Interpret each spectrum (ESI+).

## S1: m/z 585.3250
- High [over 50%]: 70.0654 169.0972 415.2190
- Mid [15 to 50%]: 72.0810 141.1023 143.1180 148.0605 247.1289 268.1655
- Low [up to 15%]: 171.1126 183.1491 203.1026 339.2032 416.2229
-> Ion formula probably C26H45N6O9+. tR 1.6 min.
Assigned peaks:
  70.0654 = C4H8N+
  72.0810 = C4H10N+
  141.1023 = C7H13N2O+
  143.1180 = C7H15N2O+
  148.0605 = C5H10NO4+
  169.0972 = C8H13N2O2+
  171.1126 = C8H15N2O2+
  183.1491 = C10H19N2O+
  203.1026 = C8H15N2O4+
  247.1289 = C10H19N2O5+
  268.1655 = C13H22N3O3+
  339.2032 = C16H27N4O4+
  415.2190 = C18H31N4O7+
Chance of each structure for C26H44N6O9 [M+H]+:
  CC(C)CC(NC(=O)CNC(=O)C(CCC(=O)O)NC(=O)C(NC(=O)C(C)NC(=O)C1CCCN1)C(C)C)C(=O)O (in silico): 0.05
  CCC(CC)NC(=O)NCC(=O)NC(CC(=O)N1CCCC1)C(=O)NC(CC(=O)O)C(=O)NC(CC(C)C)C(=O)O: 0.05
  CCC(C)C(N)C(=O)N1CCCC1C(=O)NC(C)C(=O)NC(C(=O)NCC(=O)NC(CCC(=O)O)C(=O)O)C(C)C (in silico): 0.03
  other: 0.87

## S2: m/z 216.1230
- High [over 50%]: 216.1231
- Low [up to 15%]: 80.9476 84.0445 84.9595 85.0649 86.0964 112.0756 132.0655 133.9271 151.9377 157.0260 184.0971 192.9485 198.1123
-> C10H18NO4+; most likely C10H17NO4 as [M+H]+. No structure assigned. tR 1.0 min.
Assigned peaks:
  84.0445 = C4H6NO+
  85.0649 = C5H9O+
  86.0964 = C5H12N+
  112.0756 = C6H10NO+
  132.0655 = C5H10NO3+ (loss of C5H8O)
  184.0971 = C9H14NO3+ (loss of CH4O)
  198.1123 = C10H16NO3+ (loss of H2O)
  216.1231 = C10H18NO4+ (precursor)

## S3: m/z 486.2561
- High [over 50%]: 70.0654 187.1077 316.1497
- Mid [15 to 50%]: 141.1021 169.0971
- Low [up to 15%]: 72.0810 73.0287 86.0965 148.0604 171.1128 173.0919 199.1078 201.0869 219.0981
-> Ion formula probably C21H36N5O8+. tR 0.7 min.
Assigned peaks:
  70.0654 = C4H8N+
  72.0810 = C4H10N+
  73.0287 = C3H5O2+
  86.0965 = C5H12N+
  141.1021 = C7H13N2O+
  169.0971 = C8H13N2O2+
  171.1128 = C8H15N2O2+
  173.0919 = C7H13N2O3+
  187.1077 = C8H15N2O3+
  199.1078 = C9H15N2O3+
  201.0869 = C8H13N2O4+
  219.0981 = C8H15N2O5+
  316.1497 = C13H22N3O6+
Chance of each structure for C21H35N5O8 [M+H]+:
  CC(N)C(=O)NC(C(=O)N1CCCC1C(=O)NC(C)C(=O)NC(CCC(=O)O)C(=O)O)C(C)C (in silico): 0.08
  CC(N)C(=O)N1CCCC1C(=O)NC(CCC(=O)O)C(=O)NC(C)C(=O)NC(C(=O)O)C(C)C: 0.04
  other: 0.88

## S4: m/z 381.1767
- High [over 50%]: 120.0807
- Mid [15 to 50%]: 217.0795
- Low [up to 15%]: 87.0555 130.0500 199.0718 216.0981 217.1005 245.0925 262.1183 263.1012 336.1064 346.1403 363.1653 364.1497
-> Ion formula probably C17H25N4O6+. tR 0.9 min.
Assigned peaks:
  120.0807 = C8H10N+
  130.0500 = C5H8NO3+
  216.0981 = C8H14N3O4+
  262.1183 = C13H16N3O3+
  363.1653 = C17H23N4O5+ (loss of H2O)
  364.1497 = C17H22N3O6+ (loss of NH3)

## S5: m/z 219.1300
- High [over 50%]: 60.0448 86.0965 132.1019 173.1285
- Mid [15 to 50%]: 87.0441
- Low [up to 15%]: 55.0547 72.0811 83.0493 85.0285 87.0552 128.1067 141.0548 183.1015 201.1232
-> Unassigned. tR 0.5 min.

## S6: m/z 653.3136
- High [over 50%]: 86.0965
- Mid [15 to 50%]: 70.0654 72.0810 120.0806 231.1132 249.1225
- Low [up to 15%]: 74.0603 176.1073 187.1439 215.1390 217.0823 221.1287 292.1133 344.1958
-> Fragments with one fitting formula: 120.0806 C8H10N+, 86.0965 C5H12N+, 74.0603 C3H8NO+, 72.0810 C4H10N+, 70.0654 C4H8N+. Commonly read as 120.0806 (phenylalanine immonium), 86.0965 (leucine or isoleucine immonium), 70.0654 (proline immonium), though other structures fit. Tentative formulas, best first: C28H49N2O15+ (score 0.09, explains 100%). tR 1.9 min.

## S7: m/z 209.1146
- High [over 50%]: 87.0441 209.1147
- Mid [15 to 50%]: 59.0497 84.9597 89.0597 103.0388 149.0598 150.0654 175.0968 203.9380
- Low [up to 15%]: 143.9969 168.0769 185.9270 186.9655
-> Ion formula probably C10H18NaO3+. Another ion of the same compound would help confirm this. tR 0.9 min.
Assigned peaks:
  59.0497 = C3H7O+
  87.0441 = C4H7O2+
  89.0597 = C4H9O2+
  103.0388 = C4H7O3+
  209.1147 = C10H18NaO3+ (precursor)

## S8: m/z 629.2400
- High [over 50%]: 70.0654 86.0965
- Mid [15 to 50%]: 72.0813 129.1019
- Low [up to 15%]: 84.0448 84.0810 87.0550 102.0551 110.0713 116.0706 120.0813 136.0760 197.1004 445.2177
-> Fragments with one fitting formula: 136.0760 C8H10NO+, 120.0813 C8H10N+, 116.0706 C5H10NO2+, 110.0713 C5H8N3+, 102.0551 C4H8NO2+, 87.0550 C3H7N2O+, 86.0965 C5H12N+, 84.0810 C5H10N+, 84.0448 C4H6NO+, 72.0813 C4H10N+, 70.0654 C4H8N+. Commonly read as 86.0965 (leucine or isoleucine immonium), 70.0654 (proline immonium), though other structures fit. tR 2.0 min.

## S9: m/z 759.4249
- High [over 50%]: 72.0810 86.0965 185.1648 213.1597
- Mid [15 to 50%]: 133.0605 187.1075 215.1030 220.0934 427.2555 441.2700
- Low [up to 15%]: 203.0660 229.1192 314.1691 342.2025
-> Fragments with one fitting formula: 86.0965 C5H12N+, 72.0810 C4H10N+. Commonly read as 86.0965 (leucine or isoleucine immonium), though other structures fit. tR 2.0 min.

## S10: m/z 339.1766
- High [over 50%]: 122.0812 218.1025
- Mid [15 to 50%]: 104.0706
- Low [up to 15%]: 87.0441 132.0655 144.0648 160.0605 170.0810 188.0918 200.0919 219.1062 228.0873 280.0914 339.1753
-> Fragments with one fitting formula: 144.0648 C6H10NO3+, 132.0655 C5H10NO3+, 122.0812 C4H12NO3+, 104.0706 C4H10NO2+, 87.0441 C4H7O2+. Tentative formulas, best first: C13H27N2O8+ (score 0.29, explains 85%). tR 0.3 min.

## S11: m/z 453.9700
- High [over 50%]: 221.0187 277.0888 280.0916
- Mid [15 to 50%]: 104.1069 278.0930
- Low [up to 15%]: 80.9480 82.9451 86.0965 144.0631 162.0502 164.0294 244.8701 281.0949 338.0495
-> Fragments with one fitting formula: 104.1069 C5H14NO+, 86.0965 C5H12N+. Commonly read as 104.1069 (choline), though other structures fit. tR 0.3 min.

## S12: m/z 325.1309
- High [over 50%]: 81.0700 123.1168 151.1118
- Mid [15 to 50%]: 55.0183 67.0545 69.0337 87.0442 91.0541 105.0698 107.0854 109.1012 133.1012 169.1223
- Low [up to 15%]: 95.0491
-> Tentative formulas, best first: C13H25O7S+ (score 0.82, explains 100%); C15H22N2O4P+ (score 0.13, explains 100%). The first would be C13H24O7S as [M+H]+. Under C13H25O7S+: main product ions: 169.1223 C10H17O2+, 151.1118 C10H15O+, 133.1012 C10H13+, 123.1168 C9H15+, 109.1012 C8H13+, 107.0854 C8H11+, 105.0698 C8H9+, 95.0491 C6H7O+, 91.0541 C7H7+, 87.0442 C4H7O2+, 81.0700 C6H9+, 69.0337 C4H5O+, 67.0545 C5H7+, 55.0183 C3H3O+. tR 2.1 min.

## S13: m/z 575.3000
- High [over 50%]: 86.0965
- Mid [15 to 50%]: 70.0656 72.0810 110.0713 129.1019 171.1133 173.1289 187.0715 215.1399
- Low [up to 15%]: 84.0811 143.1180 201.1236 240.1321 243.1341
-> Fragments with one fitting formula: 143.1180 C7H15N2O+, 110.0713 C5H8N3+, 86.0965 C5H12N+, 84.0811 C5H10N+, 72.0810 C4H10N+, 70.0656 C4H8N+. Commonly read as 110.0713 (histidine immonium), 86.0965 (leucine or isoleucine immonium), 70.0656 (proline immonium), though other structures fit. tR 1.7 min.

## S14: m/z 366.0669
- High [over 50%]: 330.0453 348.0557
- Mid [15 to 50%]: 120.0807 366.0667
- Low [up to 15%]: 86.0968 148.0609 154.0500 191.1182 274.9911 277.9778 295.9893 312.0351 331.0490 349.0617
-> Precursor loses H2O to 348.0557, 2 H2O to 330.0453, 3 H2O to 312.0351. Fragments with one fitting formula: 120.0807 C8H10N+, 86.0968 C5H12N+. Commonly read as 120.0807 (phenylalanine immonium), though other structures fit. Tentative formulas, best first: C15H17N3O4PS+ (score 0.11, explains 90%). tR 0.7 min.

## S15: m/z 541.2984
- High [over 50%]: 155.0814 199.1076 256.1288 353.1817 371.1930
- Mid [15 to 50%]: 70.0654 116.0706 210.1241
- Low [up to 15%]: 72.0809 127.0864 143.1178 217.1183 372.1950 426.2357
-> Ion formula probably C24H41N6O8+. tR 1.5 min.
Assigned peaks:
  70.0654 = C4H8N+
  72.0809 = C4H10N+
  116.0706 = C5H10NO2+
  127.0864 = C6H11N2O+
  143.1178 = C7H15N2O+
  155.0814 = C7H11N2O2+
  199.1076 = C9H15N2O3+
  210.1241 = C10H16N3O2+
  217.1183 = C9H17N2O4+
  256.1288 = C11H18N3O4+
  353.1817 = C16H25N4O5+
  371.1930 = C16H27N4O6+
  426.2357 = C19H32N5O6+

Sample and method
Source given for the study: environmental samples
Acquired on: Q Exactive
Preparation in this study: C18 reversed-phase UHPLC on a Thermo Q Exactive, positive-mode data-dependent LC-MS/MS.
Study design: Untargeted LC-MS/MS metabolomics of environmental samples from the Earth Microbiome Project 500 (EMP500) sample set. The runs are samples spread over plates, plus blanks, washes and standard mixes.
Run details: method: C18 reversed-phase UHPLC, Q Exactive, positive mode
Project: EMP 500 Metabolomics
